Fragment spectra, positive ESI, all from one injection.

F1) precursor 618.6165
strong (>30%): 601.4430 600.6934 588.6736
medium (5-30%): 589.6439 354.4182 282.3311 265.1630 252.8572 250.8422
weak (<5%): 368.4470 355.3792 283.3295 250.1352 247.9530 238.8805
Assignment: Composition C41H80NO2+; not identified further. This scan alone may not settle the call. Much of the strong signal is not assigned to this ion. Retention time: 24.7 min.

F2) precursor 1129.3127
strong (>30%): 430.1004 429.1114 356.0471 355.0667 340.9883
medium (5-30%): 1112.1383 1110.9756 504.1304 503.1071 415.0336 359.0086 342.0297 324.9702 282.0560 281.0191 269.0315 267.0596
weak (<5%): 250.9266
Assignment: Likely siloxane background ion. This scan alone may not settle the call. (p = 0.93). Retention time: 25.4 min.

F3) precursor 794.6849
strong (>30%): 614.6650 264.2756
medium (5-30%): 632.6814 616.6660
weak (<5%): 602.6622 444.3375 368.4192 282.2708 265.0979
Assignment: Ion formula probably C48H92NO7+. This scan alone may not settle the call. Retention time: 24.3 min.

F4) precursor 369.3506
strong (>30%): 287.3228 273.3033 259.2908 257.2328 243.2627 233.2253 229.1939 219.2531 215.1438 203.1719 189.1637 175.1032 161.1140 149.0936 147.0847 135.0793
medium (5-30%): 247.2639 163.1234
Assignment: Composition C27H45+; not identified further. This scan alone may not settle the call. Much of the strong signal is not assigned to this ion. Retention time: 25.2 min.

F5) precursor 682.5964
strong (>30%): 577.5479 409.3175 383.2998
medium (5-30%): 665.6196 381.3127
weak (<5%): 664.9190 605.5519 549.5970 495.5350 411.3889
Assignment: Composition C41H80NO6+; not identified further. This scan alone may not settle the call. Retention time: 24.6 min.

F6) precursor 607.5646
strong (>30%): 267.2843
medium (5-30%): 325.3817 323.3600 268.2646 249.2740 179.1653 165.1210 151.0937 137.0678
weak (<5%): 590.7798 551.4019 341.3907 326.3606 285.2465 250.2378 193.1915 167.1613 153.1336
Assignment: Composition C39H75O4+; not identified further. This scan alone may not settle the call. Much of the strong signal is not assigned to this ion. Retention time: 24.8 min.

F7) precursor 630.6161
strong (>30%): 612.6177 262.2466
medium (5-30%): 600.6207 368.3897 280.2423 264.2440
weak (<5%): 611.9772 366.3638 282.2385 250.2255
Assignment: Ion formula probably C42H80NO2+. This scan alone may not settle the call. Much of the strong signal is not assigned to this ion. Retention time: 24.4 min.

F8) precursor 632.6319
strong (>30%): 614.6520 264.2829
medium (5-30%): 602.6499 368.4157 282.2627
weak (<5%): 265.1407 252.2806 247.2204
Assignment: Ion formula probably C42H82NO2+. This scan alone may not settle the call. Much of the strong signal is not assigned to this ion. Retention time: 25.1 min.

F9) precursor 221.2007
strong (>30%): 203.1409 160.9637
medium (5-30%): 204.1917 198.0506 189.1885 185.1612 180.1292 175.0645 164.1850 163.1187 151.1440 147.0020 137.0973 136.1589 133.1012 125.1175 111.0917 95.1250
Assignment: Low-mass fragments fit 133.1012 C10H13+, 111.0917 C6H11N2+. Retention time: 25.3 min.

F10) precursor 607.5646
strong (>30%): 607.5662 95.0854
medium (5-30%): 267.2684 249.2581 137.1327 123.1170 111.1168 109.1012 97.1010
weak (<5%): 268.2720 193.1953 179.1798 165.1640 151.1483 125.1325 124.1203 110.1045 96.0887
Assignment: Composition C39H75O4+; not identified further. (p = 1.00). Retention time: 24.8 min.
Peaks:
  607.5662: precursor
  267.2684: C18H35O+
  249.2581: C18H33+
  193.1953: C14H25+
  165.1640: C12H21+
  151.1483: C11H19+
  137.1327: C10H17+
  125.1325: C9H17+
  123.1170: C9H15+
  111.1168: C8H15+
  109.1012: C8H13+
  97.1010: C7H13+
  95.0854: C7H11+

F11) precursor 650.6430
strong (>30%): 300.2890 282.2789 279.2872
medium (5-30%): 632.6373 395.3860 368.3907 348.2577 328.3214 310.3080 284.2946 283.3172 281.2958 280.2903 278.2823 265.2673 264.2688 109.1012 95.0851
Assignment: Likely the lipid Cer 42:1;O2 (C42H83NO3, [M+H]+). This scan alone may not settle the call. (p = 0.77). Retention time: 25.3 min.
Peaks:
  328.3214: C20H42NO2+
  300.2890: C18H38NO2+
  284.2946: C18H38NO+
  282.2789: C18H36NO+
  264.2688: C18H34N+
  109.1012: C8H13+
  95.0851: C7H11+

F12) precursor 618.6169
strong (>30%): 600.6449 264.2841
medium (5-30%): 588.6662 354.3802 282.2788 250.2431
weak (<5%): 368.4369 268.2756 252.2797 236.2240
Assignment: Ion formula probably C41H80NO2+. This scan alone may not settle the call. Much of the strong signal is not assigned to this ion. Retention time: 24.8 min.

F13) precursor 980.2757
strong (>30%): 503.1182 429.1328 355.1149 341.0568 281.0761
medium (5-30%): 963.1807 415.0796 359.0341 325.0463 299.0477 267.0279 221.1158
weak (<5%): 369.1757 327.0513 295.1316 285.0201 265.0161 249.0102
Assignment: Likely siloxane background ion. This scan alone may not settle the call. (p = 0.93). Retention time: 24.5 min.

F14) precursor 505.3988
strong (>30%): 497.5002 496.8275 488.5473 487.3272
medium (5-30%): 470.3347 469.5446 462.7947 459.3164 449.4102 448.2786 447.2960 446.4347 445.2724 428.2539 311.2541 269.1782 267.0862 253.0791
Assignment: Ion formula probably C30H53N2O4+. This scan alone may not settle the call. Much of the strong signal is not assigned to this ion. Retention time: 24.9 min.

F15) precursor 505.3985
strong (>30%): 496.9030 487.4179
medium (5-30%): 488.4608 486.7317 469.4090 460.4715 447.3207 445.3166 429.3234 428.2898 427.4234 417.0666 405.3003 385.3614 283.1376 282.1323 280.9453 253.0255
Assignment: Ion formula probably C30H53N2O4+. This scan alone may not settle the call. Much of the strong signal is not assigned to this ion. Retention time: 25.3 min.

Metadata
Acquired on: LTQ Velos ETD
Preparation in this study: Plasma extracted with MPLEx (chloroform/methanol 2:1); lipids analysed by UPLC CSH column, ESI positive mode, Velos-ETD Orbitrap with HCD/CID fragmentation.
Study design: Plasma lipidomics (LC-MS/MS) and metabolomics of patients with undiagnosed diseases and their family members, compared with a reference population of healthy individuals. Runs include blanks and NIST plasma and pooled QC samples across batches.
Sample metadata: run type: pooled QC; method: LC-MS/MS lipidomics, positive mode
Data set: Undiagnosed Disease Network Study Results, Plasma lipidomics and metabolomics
